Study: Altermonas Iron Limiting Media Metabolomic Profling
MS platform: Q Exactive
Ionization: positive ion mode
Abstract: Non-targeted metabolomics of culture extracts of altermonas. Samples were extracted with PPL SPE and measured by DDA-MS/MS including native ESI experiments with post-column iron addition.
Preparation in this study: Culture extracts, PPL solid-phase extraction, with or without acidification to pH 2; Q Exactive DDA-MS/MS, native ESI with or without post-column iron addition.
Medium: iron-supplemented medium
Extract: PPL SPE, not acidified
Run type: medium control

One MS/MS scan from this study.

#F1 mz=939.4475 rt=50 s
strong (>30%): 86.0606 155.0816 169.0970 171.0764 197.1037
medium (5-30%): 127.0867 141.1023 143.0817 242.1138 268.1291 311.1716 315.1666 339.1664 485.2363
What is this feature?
Small ions: 171.0764 C7H11N2O3+, 155.0816 C7H11N2O2+, 143.0817 C6H11N2O2+, 141.1023 C7H13N2O+, 86.0606 C4H8NO+.
